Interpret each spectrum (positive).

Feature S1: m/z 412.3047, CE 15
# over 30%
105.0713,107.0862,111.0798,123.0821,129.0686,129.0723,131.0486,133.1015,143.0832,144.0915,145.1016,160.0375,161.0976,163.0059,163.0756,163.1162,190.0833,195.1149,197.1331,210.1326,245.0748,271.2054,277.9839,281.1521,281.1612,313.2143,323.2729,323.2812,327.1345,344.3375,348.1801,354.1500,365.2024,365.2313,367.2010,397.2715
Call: Ion formula probably C23H42NO5+. Some main peaks are unassigned, so the spectrum may be mixed. RT 455 s.

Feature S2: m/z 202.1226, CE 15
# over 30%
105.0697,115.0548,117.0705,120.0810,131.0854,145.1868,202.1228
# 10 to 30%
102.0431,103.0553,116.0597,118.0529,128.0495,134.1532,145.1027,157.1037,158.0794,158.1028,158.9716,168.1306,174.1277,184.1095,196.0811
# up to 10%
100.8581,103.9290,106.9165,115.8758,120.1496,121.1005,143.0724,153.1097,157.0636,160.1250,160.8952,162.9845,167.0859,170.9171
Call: Ion formula probably C13H16NO+. RT 392 s.

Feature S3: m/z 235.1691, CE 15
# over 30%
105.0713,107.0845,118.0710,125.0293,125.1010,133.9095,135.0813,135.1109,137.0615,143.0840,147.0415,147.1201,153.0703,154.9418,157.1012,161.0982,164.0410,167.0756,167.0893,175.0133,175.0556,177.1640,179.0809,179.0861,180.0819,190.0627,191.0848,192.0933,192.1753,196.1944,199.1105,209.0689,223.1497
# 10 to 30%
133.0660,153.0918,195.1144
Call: Ion formula probably C15H23O2+. Some main peaks are unassigned, so the spectrum may be mixed. RT 394 s.

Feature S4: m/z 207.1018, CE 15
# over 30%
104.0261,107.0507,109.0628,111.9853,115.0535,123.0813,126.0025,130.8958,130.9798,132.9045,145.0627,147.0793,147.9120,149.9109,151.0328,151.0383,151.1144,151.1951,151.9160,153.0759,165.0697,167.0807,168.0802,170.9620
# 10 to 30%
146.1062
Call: Ion formula probably C12H15O3+. This spectrum alone may not be enough to confirm it. Some main peaks are unassigned, so the spectrum may be mixed. RT 324 s.

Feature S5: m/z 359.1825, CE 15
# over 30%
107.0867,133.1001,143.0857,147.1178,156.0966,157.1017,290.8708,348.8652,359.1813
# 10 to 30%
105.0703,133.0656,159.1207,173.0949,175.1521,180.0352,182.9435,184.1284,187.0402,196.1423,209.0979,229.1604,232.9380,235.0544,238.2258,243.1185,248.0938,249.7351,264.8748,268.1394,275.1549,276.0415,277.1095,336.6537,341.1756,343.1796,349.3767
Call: By mass alone: 157.1017 C12H13+, 147.1178 C11H15+, 143.0857 C11H11+, 107.0867 C8H11+, 105.0703 C8H9+. RT 450 s.

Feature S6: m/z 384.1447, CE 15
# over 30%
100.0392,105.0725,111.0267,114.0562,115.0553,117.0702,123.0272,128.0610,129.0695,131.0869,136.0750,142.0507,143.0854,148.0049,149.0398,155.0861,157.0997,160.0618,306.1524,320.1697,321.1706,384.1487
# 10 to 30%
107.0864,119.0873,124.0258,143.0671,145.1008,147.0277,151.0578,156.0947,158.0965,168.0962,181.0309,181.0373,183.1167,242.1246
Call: By mass alone: 158.0965 C11H12N+, 155.0861 C12H11+, 117.0702 C9H9+, 115.0553 C9H7+, 114.0562 C5H8NO2+, 107.0864 C8H11+, 100.0392 C4H6NO2+. RT 405 s.

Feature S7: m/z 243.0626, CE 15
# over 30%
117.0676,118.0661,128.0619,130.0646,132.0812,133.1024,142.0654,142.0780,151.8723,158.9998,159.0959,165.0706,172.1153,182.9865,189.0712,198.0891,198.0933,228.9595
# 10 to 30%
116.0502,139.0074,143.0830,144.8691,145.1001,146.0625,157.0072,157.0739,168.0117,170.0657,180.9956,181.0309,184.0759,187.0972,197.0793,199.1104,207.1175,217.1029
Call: Not annotated. RT 204 s.

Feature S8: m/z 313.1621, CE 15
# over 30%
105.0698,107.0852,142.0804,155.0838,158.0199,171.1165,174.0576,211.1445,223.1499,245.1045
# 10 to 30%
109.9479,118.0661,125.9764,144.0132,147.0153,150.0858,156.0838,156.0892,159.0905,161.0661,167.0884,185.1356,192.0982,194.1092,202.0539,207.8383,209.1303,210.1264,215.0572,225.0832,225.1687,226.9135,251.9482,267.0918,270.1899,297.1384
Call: By mass alone: 118.0661 C8H8N+, 105.0698 C8H9+. RT 235 s.

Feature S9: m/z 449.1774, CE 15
# over 30%
233.1533,255.2079,273.1476 [C15H22NaO3+],274.1472,449.1799 [precursor]
# 10 to 30%
109.1433,133.0922,159.1161 [C12H15+],199.0270,207.2642,213.1160,213.8454,216.9981 [C7H5O8+],217.1224 [C14H17O2+],233.0884,234.1597,256.2198,256.2687,275.0057,293.8491,305.1213,371.9168,376.9265,380.7851,386.2880,387.2444,389.2457,399.3825,400.0548,411.4611,414.1467,422.8405,424.5123,444.0241
# up to 10%
135.0824,142.8252
Call: Ion formula probably C21H30NaO9+. RT 430 s.

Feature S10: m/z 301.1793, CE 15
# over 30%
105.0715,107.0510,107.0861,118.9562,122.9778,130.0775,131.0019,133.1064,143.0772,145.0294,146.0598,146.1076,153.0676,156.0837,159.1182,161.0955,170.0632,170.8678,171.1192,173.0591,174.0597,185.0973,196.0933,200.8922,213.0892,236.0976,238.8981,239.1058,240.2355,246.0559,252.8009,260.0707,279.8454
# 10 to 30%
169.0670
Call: Ion formula probably C19H25O3+. A better scan would help confirm this. Some main peaks are unassigned, so the spectrum may be mixed. RT 452 s.

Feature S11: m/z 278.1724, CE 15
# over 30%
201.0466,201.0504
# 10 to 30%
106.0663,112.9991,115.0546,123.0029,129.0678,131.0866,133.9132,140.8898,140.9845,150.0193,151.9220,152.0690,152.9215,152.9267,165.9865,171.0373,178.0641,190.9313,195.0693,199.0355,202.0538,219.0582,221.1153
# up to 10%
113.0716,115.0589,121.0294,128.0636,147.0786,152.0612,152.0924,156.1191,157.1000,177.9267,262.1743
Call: By mass alone: 113.0716 C5H9N2O+. The spectrum may be mixed. RT 455 s.

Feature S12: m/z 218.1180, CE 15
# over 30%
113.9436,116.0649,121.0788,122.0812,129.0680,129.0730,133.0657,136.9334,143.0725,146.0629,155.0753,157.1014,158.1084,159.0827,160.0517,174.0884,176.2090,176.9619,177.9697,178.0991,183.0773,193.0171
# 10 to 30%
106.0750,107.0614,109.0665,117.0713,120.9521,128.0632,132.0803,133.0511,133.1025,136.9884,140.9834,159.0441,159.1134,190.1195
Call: Mass differences fit C3H9N to 159.0441. By mass alone: 157.1014 C12H13+, 133.1025 C10H13+. RT 179 s.

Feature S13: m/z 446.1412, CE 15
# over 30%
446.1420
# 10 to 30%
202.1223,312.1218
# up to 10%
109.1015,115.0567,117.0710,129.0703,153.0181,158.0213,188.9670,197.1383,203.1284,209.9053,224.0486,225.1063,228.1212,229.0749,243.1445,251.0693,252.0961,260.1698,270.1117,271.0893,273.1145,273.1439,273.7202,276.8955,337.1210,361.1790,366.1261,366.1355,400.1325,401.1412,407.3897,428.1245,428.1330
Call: Mass differences fit H2O to 428.1330, C6H8O6 to 270.1117. By mass alone: 129.0703 C10H9+, 117.0710 C9H9+, 109.1015 C8H13+. RT 340 s.

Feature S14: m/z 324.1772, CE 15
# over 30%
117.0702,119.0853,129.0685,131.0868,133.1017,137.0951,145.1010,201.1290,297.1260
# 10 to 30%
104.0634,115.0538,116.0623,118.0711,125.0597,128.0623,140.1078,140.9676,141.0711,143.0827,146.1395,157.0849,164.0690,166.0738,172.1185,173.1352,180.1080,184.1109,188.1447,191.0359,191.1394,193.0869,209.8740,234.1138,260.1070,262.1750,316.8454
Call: By mass alone: 172.1185 C6H14N5O+, 146.1395 C5H16N5+, 141.0711 C11H9+, 133.1017 C10H13+, 131.0868 C10H11+, 117.0702 C9H9+. RT 442 s.

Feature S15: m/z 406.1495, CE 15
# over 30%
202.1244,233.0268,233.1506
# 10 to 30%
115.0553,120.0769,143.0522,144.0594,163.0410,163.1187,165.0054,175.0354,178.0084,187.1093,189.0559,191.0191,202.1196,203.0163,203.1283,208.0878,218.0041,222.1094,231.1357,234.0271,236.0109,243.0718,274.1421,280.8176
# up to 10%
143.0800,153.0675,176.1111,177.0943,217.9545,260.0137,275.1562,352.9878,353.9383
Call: By mass alone: 115.0553 C9H7+. RT 321 s.

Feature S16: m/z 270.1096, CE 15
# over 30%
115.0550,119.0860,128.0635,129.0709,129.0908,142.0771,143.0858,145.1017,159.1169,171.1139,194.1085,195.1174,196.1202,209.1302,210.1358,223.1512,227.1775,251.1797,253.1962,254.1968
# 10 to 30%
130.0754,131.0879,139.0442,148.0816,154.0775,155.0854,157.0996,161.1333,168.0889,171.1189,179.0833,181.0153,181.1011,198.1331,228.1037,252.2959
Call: Ion formula probably C14H17NNaO3+. Another ion of the same compound would help confirm this. RT 394 s.

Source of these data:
MS platform: Waters SYNAPT G2-S
